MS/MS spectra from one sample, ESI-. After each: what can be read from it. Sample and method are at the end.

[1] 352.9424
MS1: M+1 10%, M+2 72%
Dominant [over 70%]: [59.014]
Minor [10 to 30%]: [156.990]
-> Likely salt cluster ion: C6H12O10PK2-. This scan alone may not settle the call. Observed at 5.4 min. Energy setting: 30.

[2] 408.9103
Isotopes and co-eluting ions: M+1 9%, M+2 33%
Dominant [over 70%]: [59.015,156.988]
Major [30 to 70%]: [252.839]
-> Likely salt cluster ion: C5H8O14SNa2K-. This scan alone may not settle the call. Observed at 5.4 min. Energy setting: 30.

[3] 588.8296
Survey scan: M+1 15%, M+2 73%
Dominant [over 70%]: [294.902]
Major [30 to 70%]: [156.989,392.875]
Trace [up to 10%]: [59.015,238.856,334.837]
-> Likely salt cluster ion: C8H7O14ClF3Na4K2-. Observed at 5.4 min. Energy setting: 30.

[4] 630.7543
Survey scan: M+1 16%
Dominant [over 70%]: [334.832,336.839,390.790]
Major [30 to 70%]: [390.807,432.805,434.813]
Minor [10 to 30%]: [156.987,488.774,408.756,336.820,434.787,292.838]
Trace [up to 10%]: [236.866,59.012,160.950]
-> Reads as inorganic or metal-containing ion. This scan alone may not settle the call. Observed at 5.5 min. Energy setting: 30.

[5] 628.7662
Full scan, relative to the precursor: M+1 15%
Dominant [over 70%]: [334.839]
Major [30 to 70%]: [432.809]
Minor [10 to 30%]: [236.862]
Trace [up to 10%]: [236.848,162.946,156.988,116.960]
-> Reads as inorganic or metal-containing ion. Observed at 5.4 min. Energy setting: 30.

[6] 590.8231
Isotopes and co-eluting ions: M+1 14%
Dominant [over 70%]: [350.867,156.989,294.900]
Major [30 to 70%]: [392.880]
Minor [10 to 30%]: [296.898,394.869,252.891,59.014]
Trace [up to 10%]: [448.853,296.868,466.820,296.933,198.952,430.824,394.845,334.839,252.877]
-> Reads as inorganic or metal-containing ion. Observed at 5.4 min. Energy setting: 30.

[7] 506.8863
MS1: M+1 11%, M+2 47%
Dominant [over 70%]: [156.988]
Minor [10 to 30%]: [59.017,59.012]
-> Likely salt cluster ion: C4H6O13F6P2Na3-. This scan alone may not settle the call. Observed at 5.4 min. Energy setting: 30.

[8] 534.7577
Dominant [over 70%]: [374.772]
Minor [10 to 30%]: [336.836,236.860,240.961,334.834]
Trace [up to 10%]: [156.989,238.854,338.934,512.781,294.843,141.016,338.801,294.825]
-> Reads as inorganic or metal-containing ion. Observed at 5.5 min. Energy setting: 30.

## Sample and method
Source given for the study: Galaxea fascicularis, Clavularia inflata
Instrument: ABI Sciex 6600 TripleTOF
Study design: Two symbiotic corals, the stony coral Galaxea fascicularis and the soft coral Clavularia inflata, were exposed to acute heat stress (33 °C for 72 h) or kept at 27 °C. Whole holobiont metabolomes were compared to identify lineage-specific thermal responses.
Time: 72 h
Material: whole coral holobiont
Treatment: control (27 °C)
Method: HILIC, negative mode
Project: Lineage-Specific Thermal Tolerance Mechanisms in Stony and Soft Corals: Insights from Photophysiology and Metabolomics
